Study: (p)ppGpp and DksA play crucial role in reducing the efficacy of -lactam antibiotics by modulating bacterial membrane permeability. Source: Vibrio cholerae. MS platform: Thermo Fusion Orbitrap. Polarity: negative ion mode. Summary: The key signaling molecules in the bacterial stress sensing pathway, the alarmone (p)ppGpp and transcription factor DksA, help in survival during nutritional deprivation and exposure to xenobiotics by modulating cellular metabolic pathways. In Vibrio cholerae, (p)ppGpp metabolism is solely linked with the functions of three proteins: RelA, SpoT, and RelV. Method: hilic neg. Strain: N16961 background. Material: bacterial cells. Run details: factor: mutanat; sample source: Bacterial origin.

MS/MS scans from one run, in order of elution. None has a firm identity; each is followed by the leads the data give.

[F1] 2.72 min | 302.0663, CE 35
111.020 999 C4H3N2O2- loss of C6H10ClN3O2
243.062 723
110.024 665 C5H4NO2- loss of C5H9ClN4O2
92.928 621
200.056 371
152.035 156
82.029 145 C4H4NO-
134.047 130 C5H4N5- loss of C5H9ClO4
135.031 91 C5H3N4O- loss of C5H10ClNO3
140.035 89
Tentatively Adenosine, Nc1ncnc2c1ncn2C1OC(CO)C(O)C1O (C10H13N5O4, [M+Cl]-). A better scan would help confirm this. Estimated probability 0.51.
Candidates for C10H13N5O4 [M+Cl]-, with the chance of each: Adenosine, Nc1ncnc2c1ncn2C1OC(CO)C(O)C1O: 0.51; Nc1nncc2c1ncn2C1OC(CO)C(O)C1O: 0.03; other: 0.46

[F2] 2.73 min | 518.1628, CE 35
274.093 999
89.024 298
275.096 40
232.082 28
Ranked ion formulas (unconfirmed): C20H28N3O13- (100% of fragment height). If right, neutral C20H29N3O13, [M-H]-. Assuming C20H28N3O13-: fragment formulas: 274.093 C11H16NO7-, 89.024 C3H5O3-. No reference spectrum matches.

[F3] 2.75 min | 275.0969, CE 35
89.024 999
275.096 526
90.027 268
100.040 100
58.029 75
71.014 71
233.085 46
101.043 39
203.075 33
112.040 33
Ion C11H16NO7-, likely [M-H]- of C11H17NO7; structure open. The selected precursor is its M+1 isotope peak. Estimated probability 0.92.

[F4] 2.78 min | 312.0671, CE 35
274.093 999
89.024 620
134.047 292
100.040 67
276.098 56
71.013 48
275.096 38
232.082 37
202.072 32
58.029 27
Ion C11H17ClNO7-, likely [M+Cl]- of C11H17NO7; structure open. The selected precursor is its M+2 isotope peak. Estimated probability 0.84.

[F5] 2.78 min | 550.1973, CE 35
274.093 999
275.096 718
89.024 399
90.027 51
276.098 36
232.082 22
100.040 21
Ion formula probably C22H33N2O14-. The selected precursor is its M+1 isotope peak. Estimated probability 0.90.

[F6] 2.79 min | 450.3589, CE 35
59.014 999 C2H3O2-
Ion formula probably C27H48NO4-. Estimated probability 0.82.

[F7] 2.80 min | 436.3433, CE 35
59.013 999 C2H3O2-
110.898 74
400.954 56
162.838 46
274.092 38
143.864 35
149.988 35
150.004 31
87.008 31
141.867 31
Ion formula probably C26H46NO4-. A better scan would help confirm this. Estimated probability 0.85.

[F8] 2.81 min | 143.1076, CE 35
59.014 999 C2H3O2- loss of C6H12
143.107 359 precursor
Ion C8H15O2-, likely [M-H]- of C8H16O2; structure open. Estimated probability 0.75.
Candidates for C8H16O2 [M-H]-, with the chance of each: Hexyl acetate, CCCCCCOC(C)=O: 0.25; other: 0.75

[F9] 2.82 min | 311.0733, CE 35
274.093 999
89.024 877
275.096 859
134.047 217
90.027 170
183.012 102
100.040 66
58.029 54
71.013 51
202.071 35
Ion C11H17ClNO7-, likely [M+Cl]- of C11H17NO7; structure open. The selected precursor is its M+1 isotope peak. Estimated probability 0.84.

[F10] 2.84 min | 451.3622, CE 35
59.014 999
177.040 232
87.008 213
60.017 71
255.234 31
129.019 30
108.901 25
Ion formula probably C27H48NO4-. The selected precursor is its M+1 isotope peak. Estimated probability 0.80.

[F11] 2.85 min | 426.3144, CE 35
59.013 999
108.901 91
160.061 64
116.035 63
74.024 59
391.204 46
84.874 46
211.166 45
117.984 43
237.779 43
Ranked ion formulas (unconfirmed): C25H45ClNO2- (30% of fragment height). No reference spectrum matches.

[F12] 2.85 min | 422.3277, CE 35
59.014 999 C2H3O2-
108.901 24
Ion formula probably C25H44NO4-. A better scan would help confirm this. Estimated probability 0.84.

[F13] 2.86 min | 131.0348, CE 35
87.045 999 C4H7O2- loss of CO2
57.034 320 C3H5O- loss of C2H2O3
99.989 198
125.167 197
103.980 157
Ion formula probably C5H7O4-. Estimated probability 0.89.

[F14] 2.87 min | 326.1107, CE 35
134.047 999 C5H4N5- deprotonated adenine
59.014 54 C2H3O2-
Likely Adenosine, Nc1ncnc2c1ncn2C1OC(CO)C(O)C1O (C10H13N5O4, [M+CH3COO]-). Likely class: Purine nucleosides. Estimated probability 0.72.
Candidates for C10H13N5O4 [M+CH3COO]-, with the chance of each: Adenosine, Nc1ncnc2c1ncn2C1OC(CO)C(O)C1O: 0.72; other: 0.28

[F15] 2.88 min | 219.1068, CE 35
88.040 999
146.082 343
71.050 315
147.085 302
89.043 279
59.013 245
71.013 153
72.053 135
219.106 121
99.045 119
Tentatively pantothenic acid, CC(C)(CO)C(O)C(=O)NCCC(=O)O (C9H17NO5, [M-H]-). The selected precursor is its M+1 isotope peak. Estimated probability 0.52.

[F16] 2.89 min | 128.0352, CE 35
128.035 999 precursor
82.029 28 C4H4NO- loss of CH2O2
84.045 25 C4H6NO- loss of CO2
Ion formula C5H6NO3-; adduct and structure open. Estimated probability 1.00.

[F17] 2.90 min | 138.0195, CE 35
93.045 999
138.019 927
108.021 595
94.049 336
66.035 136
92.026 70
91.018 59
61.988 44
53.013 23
Ion C6H4NO3-, likely [M-H]- of C6H5NO3; structure open.

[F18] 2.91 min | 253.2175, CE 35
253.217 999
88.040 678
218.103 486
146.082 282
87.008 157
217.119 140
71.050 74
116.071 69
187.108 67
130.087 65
Ion formula C16H29O2-; adduct and structure open. Some main peaks are unassigned, so the spectrum may be mixed.

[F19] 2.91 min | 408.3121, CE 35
59.014 999 C2H3O2-
Ion formula probably C24H42NO4-. A better scan would help confirm this. Estimated probability 0.87.

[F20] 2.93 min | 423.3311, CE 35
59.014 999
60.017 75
Ion formula probably C25H44NO4-. The selected precursor is its M+1 isotope peak. Estimated probability 0.84.

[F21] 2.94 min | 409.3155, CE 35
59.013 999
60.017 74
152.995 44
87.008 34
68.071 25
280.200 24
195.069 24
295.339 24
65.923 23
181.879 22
Ion formula probably C24H42NO4-. The selected precursor is its M+1 isotope peak. Estimated probability 0.87.

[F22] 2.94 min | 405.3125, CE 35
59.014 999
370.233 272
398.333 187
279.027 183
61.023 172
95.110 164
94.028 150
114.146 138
Ranked ion formulas (unconfirmed): C24H41N2O3- (25% of fragment height). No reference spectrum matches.

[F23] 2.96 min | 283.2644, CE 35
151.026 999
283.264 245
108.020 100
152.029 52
Ion formula probably C18H35O2-. Some main peaks are unassigned, so the spectrum may be mixed. The spectrum may be mixed.

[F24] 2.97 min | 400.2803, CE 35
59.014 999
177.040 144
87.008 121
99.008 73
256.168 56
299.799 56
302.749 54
Formula: undetermined. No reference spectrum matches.

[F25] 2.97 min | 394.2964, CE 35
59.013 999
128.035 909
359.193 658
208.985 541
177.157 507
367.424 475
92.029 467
Ion formula C23H40NO4-; adduct and structure open. Some main peaks are unassigned, so the spectrum may be mixed.

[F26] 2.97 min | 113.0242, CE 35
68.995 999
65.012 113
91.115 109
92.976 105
Ion formula probably C5H5O3-. Another ion of the same compound would help confirm this. Some main peaks are unassigned, so the spectrum may be mixed.

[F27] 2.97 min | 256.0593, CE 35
78.959 999 O3P- loss of C7H15NO4
108.902 714
256.058 350 precursor
152.995 280 C3H6O5P- loss of C4H9NO2
171.006 195 C3H8O6P- loss of C4H7NO
182.022 152 C4H9NO5P- loss of C3H6O2
146.081 87 C6H12NO3- loss of CH3O4P
206.883 87
188.968 82
155.967 80
Ion formula probably C7H15NO7P-. Estimated probability 0.74.

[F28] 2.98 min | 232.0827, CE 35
156.066 999 C7H10NO3- loss of C2H4O3
110.061 526 C6H8NO- loss of C3H6O5
100.040 346 C4H6NO2- loss of C5H8O4
150.011 305
149.984 293
150.003 290
128.071 285 C6H10NO2- loss of C3H4O4
126.834 280
150.019 280 C7H4NO3- loss of C2H10O3
149.977 279
Ion formula probably C9H14NO6-. Estimated probability 0.79.
Candidates for C9H15NO6 [M-H]-, with the chance of each: COC(=O)C(NC(=O)OC(C)(C)C)C(=O)O: 0.38; other: 0.62

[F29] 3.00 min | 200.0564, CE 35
156.066 999 C7H10NO3- loss of CO2
61.988 404
200.056 286 precursor
162.839 195
164.835 176
86.040 175
80.965 165
145.904 164
162.082 163
103.865 157
Ion formula probably C8H10NO5-. A better scan would help confirm this. Estimated probability 0.83.

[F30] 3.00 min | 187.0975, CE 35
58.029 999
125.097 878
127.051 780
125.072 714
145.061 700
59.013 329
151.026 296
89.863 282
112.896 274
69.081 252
Ion formula probably C9H15O4-. Some main peaks are unassigned, so the spectrum may be mixed. The spectrum may be mixed.

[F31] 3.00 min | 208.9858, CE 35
59.014 999 C2H3O2- loss of C4H3ClO4
71.013 284 C3H3O2- loss of C3H3ClO4
89.024 265 C3H5O3- loss of C3HClO3
85.029 24
Tentatively Aconitic acid, O=C(O)C=C(CC(=O)O)C(=O)O (C6H6O6, [M+Cl]-). Another ion of the same compound would help confirm this. Estimated probability 0.67.

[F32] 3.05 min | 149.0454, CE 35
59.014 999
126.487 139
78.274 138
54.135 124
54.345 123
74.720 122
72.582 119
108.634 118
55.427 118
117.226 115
Ion formula C5H9O5-; adduct and structure open. A better scan would help confirm this. Some main peaks are unassigned, so the spectrum may be mixed.

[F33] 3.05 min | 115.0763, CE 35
115.076 999 precursor
71.013 624 C3H3O2- loss of C3H8
83.949 332
99.863 277
Ion formula probably C6H11O2-. Estimated probability 0.68.

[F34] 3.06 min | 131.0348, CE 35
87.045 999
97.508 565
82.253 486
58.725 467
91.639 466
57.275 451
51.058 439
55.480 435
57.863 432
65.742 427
Ion formula C5H7O4-; adduct and structure open. Some main peaks are unassigned, so the spectrum may be mixed.
